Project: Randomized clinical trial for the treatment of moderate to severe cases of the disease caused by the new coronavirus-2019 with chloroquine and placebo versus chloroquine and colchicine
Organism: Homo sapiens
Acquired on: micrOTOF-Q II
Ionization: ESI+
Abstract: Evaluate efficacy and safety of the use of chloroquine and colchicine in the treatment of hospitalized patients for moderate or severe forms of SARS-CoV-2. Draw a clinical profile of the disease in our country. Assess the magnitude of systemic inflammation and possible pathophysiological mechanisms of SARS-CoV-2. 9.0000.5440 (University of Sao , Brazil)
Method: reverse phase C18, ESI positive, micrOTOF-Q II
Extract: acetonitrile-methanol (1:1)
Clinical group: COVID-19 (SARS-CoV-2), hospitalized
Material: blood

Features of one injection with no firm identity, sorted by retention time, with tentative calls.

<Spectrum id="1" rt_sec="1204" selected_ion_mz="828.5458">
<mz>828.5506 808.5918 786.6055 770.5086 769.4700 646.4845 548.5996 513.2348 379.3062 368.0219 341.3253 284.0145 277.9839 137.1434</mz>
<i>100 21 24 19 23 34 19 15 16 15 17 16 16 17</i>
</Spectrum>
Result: Neutral losses: C3H9N to 769.4700.

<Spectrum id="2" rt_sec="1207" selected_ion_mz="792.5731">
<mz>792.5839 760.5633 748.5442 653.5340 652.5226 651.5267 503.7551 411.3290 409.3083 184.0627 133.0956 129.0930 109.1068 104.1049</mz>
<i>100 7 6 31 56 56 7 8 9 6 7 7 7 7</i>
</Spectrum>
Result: Tentative composition C42H83NO10P+. A better scan would help confirm this.
Annotated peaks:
748.5442: C40H79NO9P+ loss of C2H4O
653.5340: C39H73O7+
652.5226: C35H75NO7P+
651.5267: C36H76O7P+

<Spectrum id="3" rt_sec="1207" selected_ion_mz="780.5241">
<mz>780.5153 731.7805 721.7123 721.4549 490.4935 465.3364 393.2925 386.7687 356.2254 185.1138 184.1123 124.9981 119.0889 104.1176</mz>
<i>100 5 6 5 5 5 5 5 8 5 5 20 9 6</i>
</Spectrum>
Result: Neutral losses: C3H9N to 721.4549. By mass alone: 104.1176 C4H14N3+.

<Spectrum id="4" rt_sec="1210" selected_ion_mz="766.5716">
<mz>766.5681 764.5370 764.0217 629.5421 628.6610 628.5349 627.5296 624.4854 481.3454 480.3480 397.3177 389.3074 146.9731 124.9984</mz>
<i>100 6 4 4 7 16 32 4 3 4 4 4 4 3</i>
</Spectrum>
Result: Tentative composition C44H81NO7P+. This ion alone may not settle the call.
Annotated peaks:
766.5681: C44H81NO7P+ precursor
481.3454: C28H50O4P+
480.3480: C24H51NO6P+
124.9984: C2H6O4P+

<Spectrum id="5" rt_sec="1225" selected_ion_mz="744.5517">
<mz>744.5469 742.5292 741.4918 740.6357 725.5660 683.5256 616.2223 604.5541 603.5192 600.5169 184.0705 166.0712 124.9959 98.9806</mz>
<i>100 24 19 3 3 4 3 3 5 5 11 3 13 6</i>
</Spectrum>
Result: Tentative composition C41H79NO8P+.

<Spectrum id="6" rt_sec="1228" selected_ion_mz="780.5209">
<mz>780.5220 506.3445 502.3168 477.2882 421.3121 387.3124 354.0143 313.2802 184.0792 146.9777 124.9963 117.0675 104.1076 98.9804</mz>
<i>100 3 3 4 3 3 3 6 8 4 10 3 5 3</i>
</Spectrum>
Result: By mass alone: 104.1076 C5H14NO+.

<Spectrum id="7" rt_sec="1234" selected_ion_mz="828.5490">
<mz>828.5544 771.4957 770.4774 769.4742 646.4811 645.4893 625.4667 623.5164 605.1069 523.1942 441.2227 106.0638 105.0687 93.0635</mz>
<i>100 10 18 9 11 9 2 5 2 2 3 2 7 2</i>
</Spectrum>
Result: A weak lead: PC O-38:7;O, C46H80NO8P, [M+Na]+.
Annotated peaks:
828.5544: C46H80NNaO8P+ precursor
771.4957: C43H73NaO8P+ loss of C3H7N
770.4774: C42H70NNaO8P+ loss of C4H10
769.4742: C43H71NaO8P+ loss of C3H9N

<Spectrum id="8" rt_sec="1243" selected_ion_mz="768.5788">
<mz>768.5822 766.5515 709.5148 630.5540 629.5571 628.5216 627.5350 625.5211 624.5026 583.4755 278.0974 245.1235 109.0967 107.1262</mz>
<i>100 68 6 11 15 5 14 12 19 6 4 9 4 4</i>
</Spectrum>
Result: Tentative composition C44H83NO7P+. This ion alone may not settle the call.

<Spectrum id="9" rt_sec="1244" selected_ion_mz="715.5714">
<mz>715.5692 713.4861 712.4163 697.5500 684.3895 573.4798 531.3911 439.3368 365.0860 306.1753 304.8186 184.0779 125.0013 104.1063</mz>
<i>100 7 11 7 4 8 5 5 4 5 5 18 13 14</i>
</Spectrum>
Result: Tentative composition C40H80N2O6P+.

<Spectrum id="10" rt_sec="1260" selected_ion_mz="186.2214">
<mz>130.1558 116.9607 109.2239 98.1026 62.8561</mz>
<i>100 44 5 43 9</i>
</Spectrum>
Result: Tentative composition C12H28N+. Some main peaks are unassigned, so the spectrum may be mixed.

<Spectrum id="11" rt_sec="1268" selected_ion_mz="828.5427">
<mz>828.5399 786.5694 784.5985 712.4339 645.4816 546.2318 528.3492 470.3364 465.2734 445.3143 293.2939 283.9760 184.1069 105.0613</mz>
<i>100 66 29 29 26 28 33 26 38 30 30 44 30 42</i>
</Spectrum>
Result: Tentative composition C46H80NNaO8P+. This ion alone may not settle the call.

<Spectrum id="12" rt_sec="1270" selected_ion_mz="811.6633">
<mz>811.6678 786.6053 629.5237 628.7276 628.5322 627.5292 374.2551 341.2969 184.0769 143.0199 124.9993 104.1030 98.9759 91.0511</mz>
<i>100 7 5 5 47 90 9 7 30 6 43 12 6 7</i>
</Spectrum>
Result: Tentative composition C47H92N2O6P+. Likely class: Sphingolipids.
Annotated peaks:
811.6678: C47H92N2O6P+ precursor
629.5237: C37H74O5P+
184.0769: C12H10NO+
91.0511: C2H7N2O2+

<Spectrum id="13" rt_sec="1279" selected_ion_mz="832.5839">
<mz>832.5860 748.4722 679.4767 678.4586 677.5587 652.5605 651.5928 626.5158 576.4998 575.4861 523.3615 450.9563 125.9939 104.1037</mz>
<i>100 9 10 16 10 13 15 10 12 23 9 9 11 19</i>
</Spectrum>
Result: Tentative composition C48H83NO8P+. A better scan would help confirm this.

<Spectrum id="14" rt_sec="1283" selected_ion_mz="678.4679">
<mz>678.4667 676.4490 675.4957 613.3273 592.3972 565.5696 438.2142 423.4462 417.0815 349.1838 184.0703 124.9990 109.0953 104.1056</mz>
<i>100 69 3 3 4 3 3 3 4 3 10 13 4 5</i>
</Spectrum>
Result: Tentative composition C35H69NO9P+.

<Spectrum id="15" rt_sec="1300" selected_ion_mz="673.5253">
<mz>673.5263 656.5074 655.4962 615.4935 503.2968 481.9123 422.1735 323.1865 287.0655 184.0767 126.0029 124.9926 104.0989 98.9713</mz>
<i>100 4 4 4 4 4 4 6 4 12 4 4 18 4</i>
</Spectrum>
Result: Tentative composition C37H74N2O6P+.

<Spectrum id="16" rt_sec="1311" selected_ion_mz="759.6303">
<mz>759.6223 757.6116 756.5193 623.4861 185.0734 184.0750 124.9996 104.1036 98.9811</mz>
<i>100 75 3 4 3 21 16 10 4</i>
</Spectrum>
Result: Formula candidates: C43H88N2O6P+ 0.12.

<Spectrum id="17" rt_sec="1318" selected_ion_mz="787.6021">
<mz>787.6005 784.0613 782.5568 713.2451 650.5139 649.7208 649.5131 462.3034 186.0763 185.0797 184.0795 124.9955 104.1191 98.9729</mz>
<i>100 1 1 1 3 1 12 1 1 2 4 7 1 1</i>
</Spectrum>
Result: Tentative composition C44H85NO8P+. The selected precursor is its M+1 isotope peak.

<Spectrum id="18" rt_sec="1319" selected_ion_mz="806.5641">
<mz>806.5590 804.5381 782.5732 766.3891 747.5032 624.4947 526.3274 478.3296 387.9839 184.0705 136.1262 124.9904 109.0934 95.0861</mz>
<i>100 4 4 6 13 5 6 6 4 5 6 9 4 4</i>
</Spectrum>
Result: By mass alone: 95.0861 C7H11+.

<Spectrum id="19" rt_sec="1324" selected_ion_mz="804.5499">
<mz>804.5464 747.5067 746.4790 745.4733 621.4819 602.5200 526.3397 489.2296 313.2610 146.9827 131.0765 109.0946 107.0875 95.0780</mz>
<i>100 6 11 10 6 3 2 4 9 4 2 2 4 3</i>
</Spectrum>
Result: Ion C44H80NNaO8P+, likely [M+Na]+ of C44H80NO8P; structure open. Likely class: Glycerophospholipids.
Annotated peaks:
804.5464: C44H80NNaO8P+ precursor
745.4733: C41H71NaO8P+ loss of C3H9N

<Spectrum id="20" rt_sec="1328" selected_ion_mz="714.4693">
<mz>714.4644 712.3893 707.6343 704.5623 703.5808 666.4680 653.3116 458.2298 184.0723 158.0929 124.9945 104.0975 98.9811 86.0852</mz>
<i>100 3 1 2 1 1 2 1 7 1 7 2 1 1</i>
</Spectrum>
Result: Tentative composition C38H69NO9P+.
Annotated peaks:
714.4644: C38H69NO9P+ precursor
458.2298: C22H37NO7P+
184.0723: C5H15NO4P+

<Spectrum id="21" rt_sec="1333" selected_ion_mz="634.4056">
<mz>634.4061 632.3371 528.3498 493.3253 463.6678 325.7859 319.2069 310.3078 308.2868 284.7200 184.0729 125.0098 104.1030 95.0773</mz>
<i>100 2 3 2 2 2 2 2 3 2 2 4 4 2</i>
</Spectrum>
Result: Tentative composition C32H61NO9P+. A better scan would help confirm this.

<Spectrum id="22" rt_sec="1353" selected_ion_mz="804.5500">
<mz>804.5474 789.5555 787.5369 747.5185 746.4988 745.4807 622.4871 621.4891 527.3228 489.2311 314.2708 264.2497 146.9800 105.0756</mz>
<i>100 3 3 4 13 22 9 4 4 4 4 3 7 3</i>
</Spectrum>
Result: Ion C44H80NNaO8P+, likely [M+Na]+ of C44H80NO8P; structure open. Likely class: Glycerophospholipids.
Annotated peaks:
804.5474: C44H80NNaO8P+ precursor
745.4807: C41H71NaO8P+ loss of C3H9N
622.4871: C35H70NNaO4P+
527.3228: C30H49NaO4P+
314.2708: C18H36NO3+
146.9800: C2H5NaO4P+

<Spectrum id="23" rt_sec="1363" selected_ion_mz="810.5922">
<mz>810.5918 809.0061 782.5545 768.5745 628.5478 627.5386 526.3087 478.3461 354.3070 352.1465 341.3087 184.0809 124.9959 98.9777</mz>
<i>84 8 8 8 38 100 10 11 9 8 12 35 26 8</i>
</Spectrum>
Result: Tentative composition C46H85NO8P+. A better scan would help confirm this.

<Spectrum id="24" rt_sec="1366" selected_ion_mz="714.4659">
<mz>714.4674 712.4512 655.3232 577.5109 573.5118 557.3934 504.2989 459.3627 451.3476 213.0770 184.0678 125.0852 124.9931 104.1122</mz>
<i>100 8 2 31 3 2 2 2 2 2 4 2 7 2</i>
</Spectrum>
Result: Tentative composition C38H69NO9P+.

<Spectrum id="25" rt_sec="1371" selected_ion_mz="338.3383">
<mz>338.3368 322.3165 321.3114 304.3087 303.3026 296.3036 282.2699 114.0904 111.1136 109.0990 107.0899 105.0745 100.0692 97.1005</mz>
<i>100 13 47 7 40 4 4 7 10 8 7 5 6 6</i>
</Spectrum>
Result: A weak lead: FA 22:1 amide, C22H43NO, [M+H]+.
Annotated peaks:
338.3368: C22H44NO+ precursor
321.3114: C22H41O+ loss of NH3
303.3026: C22H39+ loss of H2O + NH3
114.0904: C6H12NO+
97.1005: C7H13+

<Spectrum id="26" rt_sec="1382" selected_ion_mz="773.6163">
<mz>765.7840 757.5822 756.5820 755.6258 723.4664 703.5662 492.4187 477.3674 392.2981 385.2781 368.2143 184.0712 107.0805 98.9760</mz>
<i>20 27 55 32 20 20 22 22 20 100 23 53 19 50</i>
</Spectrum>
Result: Tentative composition C43H86N2O7P+.
Annotated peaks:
757.5822: C42H82N2O7P+ loss of CH4
756.5820: C43H83NO7P+ loss of NH3
477.3674: C26H54O5P+
184.0712: C5H15NO4P+
107.0805: C3H11N2O2+

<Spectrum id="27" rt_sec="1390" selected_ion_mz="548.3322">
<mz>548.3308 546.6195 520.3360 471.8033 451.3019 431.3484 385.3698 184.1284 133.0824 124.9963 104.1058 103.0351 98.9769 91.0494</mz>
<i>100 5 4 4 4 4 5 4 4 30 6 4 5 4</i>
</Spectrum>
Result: Neutral losses: CO to 520.3360. By mass alone: 104.1058 C5H14NO+.

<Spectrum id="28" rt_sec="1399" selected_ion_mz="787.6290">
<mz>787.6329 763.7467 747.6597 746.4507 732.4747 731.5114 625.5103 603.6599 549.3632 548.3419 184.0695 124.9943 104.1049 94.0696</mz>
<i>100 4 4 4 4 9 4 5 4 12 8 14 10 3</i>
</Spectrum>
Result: Tentative composition C44H88N2O7P+.

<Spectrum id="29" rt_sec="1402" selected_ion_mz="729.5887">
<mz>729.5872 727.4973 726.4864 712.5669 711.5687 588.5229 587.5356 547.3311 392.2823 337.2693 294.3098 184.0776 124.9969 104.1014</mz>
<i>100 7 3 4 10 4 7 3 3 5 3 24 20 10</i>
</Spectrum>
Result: Tentative composition C41H82N2O6P+.
